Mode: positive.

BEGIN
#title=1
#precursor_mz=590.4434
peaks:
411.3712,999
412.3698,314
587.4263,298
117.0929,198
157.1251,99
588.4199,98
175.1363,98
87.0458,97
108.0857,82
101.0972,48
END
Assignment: Low-mass fragments fit 117.0929 C6H13O2+, 87.0458 C4H7O2+. Tentative formulas, best first: C32H64NO6S+ (79% of fragment height). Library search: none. RT = 506 s

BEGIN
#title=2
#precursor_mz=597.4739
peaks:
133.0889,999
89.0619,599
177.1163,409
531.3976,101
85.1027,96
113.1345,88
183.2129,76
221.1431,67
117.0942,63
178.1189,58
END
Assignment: Low-mass fragments fit 113.1345 C8H17+, 85.1027 C6H13+. No formula scored well. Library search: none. RT = 449 s

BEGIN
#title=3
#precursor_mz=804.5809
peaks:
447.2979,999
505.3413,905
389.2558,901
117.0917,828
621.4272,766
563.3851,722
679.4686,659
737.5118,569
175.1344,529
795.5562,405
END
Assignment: No formula scored well. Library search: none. RT = 592 s

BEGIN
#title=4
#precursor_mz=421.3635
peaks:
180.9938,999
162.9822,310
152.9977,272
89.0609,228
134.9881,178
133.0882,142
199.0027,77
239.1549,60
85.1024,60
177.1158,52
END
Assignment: Low-mass fragments fit 89.0609 C4H9O2+, 85.1024 C6H13+. Possible markers: 89.0609 (polyethylene glycol unit). No formula scored well. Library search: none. RT = 454 s

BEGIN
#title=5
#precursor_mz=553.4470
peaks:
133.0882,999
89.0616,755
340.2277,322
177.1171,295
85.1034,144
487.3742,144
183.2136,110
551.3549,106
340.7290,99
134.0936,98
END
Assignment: Low-mass fragments fit 89.0616 C4H9O2+. Possible markers: 89.0616 (polyethylene glycol unit). No formula scored well. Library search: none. RT = 452 s

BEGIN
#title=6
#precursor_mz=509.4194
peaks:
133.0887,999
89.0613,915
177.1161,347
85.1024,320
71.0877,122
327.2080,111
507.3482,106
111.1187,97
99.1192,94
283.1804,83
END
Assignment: Low-mass fragments fit 111.1187 C8H15+, 89.0613 C4H9O2+, 85.1024 C6H13+. Possible markers: 89.0613 (polyethylene glycol unit). No formula scored well. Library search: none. RT = 444 s

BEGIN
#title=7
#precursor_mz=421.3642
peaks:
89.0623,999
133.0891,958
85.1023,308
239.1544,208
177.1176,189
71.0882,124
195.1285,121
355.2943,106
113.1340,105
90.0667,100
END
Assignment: Low-mass fragments fit 113.1340 C8H17+, 85.1023 C6H13+. No formula scored well. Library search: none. RT = 445 s

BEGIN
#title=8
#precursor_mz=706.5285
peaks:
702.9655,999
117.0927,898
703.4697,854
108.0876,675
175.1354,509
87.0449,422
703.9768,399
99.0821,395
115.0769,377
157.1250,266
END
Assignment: Low-mass fragments fit 87.0449 C4H7O2+. No formula scored well. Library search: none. RT = 555 s

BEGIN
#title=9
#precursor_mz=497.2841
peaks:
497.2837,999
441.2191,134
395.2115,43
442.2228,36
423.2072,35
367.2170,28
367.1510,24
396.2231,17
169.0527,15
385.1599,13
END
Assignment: Ion C28H43NaO4P+, likely [M+Na]+ of C28H43O4P; structure open. Likely class: Organic phosphoric acids and derivatives. Another ion of the same compound would help confirm this. RT = 466 s.
Peak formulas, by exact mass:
423.2072 = C24H33NaO3P+ (loss of C4H10O)
441.2191 = C24H35NaO4P+ (loss of C4H8)
497.2837 = C28H43NaO4P+ (precursor)

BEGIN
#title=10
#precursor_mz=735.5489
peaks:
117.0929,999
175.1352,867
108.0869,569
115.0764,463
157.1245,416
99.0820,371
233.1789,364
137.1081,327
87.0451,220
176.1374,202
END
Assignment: Low-mass fragments fit 137.1081 C8H13N2+, 117.0929 C6H13O2+, 87.0451 C4H7O2+. No formula scored well. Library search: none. RT = 566 s

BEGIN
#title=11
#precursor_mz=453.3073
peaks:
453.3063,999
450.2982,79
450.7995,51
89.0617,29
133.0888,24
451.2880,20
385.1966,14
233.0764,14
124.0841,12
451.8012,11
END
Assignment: Low-mass fragments fit 89.0617 C4H9O2+. Possible markers: 89.0617 (polyethylene glycol unit). No formula scored well. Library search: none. RT = 433 s

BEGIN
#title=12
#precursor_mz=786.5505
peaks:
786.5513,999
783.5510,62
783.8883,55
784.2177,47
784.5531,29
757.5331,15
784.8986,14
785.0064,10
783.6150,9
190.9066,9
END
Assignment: Tentative composition C44H78NNaO7P+. Another ion of the same compound would help confirm this. RT = 574 s

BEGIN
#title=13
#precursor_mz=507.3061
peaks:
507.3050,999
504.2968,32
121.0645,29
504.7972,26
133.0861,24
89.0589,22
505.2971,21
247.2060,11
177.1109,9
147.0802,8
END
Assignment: Low-mass fragments fit 89.0589 C4H9O2+. Possible markers: 89.0589 (polyethylene glycol unit). No formula scored well. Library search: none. RT = 423 s

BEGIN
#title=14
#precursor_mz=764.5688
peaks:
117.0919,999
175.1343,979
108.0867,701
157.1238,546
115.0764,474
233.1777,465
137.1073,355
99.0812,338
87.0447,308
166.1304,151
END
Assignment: Tentative composition C44H79NO7P+. This scan alone may not settle the call. RT = 579 s.
Peak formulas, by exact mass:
87.0447 = C4H7O2+
99.0812 = C6H11O+
115.0764 = C6H11O2+
117.0919 = C6H13O2+
157.1238 = C9H17O2+
175.1343 = C9H19O3+

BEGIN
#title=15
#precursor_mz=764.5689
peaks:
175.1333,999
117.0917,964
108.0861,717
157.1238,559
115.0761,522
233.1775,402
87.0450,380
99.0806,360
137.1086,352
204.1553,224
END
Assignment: Tentative composition C44H79NO7P+. This scan alone may not settle the call. RT = 577 s.
Peak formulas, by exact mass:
87.0450 = C4H7O2+
99.0806 = C6H11O+
115.0761 = C6H11O2+
117.0917 = C6H13O2+
157.1238 = C9H17O2+
175.1333 = C9H19O3+

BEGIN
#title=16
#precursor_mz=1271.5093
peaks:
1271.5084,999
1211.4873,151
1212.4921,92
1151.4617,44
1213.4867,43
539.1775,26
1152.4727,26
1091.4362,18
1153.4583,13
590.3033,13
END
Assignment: Neutral losses: C2H4O2 to 1211.4873, C6H12O6 to 1091.4362. No formula scored well. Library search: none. RT = 388 s

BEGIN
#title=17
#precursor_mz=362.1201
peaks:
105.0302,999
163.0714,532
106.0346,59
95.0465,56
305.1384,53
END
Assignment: Tentative formulas, best first: C14H24N3O4S2+ (90% of fragment height). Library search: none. RT = 399 s

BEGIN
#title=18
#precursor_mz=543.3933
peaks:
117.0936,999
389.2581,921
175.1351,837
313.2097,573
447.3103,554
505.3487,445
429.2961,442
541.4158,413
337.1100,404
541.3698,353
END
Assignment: No formula scored well. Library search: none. RT = 476 s

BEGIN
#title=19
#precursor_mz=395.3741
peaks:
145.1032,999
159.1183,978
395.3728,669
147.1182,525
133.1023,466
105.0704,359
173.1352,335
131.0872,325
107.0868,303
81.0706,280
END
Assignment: Low-mass fragments fit 107.0868 C8H11+, 81.0706 C6H9+. No formula scored well. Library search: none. RT = 557 s

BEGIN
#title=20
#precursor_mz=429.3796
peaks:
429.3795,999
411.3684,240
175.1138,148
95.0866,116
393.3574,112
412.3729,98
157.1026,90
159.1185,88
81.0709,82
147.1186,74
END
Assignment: Neutral losses: H2O to 411.3684, 2 H2O to 393.3574. Low-mass fragments fit 95.0866 C7H11+, 81.0709 C6H9+. Tentative formulas, best first: C23H49N4O3+ (90% of fragment height). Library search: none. RT = 567 s

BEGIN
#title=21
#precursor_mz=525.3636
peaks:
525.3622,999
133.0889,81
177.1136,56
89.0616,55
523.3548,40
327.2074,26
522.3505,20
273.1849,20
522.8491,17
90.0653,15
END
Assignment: Low-mass fragments fit 89.0616 C4H9O2+. Possible markers: 89.0616 (polyethylene glycol unit). No formula scored well. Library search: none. RT = 464 s

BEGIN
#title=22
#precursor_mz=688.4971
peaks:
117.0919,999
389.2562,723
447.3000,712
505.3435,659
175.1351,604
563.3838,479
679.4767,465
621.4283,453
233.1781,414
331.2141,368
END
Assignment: Tentative formulas, best first: C37H70NO10+ (87% of fragment height). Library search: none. RT = 543 s

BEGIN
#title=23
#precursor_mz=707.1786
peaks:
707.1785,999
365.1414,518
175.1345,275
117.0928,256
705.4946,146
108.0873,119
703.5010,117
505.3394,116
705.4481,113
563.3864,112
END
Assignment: Likely siloxane background ion. This scan alone may not settle the call. RT = 578 s

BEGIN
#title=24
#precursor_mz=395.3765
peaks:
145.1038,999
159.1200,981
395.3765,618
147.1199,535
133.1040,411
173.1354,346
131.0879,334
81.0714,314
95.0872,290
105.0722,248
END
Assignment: Low-mass fragments fit 95.0872 C7H11+, 81.0714 C6H9+. No formula scored well. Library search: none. RT = 467 s

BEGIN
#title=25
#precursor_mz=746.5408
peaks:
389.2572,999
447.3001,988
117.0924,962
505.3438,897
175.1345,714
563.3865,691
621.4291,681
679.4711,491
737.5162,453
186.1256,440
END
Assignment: Tentative formulas, best first: C40H76NO11+ (91% of fragment height). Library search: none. RT = 568 s

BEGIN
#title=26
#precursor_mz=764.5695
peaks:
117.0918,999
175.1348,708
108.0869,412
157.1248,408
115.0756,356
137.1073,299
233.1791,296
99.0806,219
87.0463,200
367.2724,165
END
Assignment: Tentative composition C44H79NO7P+. This scan alone may not settle the call. RT = 576 s.
Peak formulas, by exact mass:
99.0806 = C6H11O+
115.0756 = C6H11O2+
117.0918 = C6H13O2+
175.1348 = C9H19O3+

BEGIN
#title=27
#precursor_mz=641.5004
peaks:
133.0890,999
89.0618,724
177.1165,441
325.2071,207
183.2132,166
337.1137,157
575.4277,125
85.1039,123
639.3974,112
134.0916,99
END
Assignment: No formula scored well. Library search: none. RT = 455 s

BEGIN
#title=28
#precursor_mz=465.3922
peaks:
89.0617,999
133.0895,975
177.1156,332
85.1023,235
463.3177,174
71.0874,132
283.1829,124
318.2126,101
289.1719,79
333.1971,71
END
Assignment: Low-mass fragments fit 89.0617 C4H9O2+, 85.1023 C6H13+, 71.0874 C5H11+. Possible markers: 89.0617 (polyethylene glycol unit). No formula scored well. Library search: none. RT = 443 s

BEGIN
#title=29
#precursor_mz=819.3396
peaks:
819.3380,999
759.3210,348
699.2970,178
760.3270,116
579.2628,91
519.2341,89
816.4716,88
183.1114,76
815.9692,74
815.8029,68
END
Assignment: Neutral losses: C2H4O2 to 759.3210. No formula scored well. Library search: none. RT = 388 s

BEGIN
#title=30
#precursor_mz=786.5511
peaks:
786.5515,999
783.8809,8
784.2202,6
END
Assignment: Tentative composition C44H78NNaO7P+. Another ion of the same compound would help confirm this. RT = 577 s

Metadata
MS platform: maXis
Method: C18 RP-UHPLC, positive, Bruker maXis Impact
Run type: blank
Study: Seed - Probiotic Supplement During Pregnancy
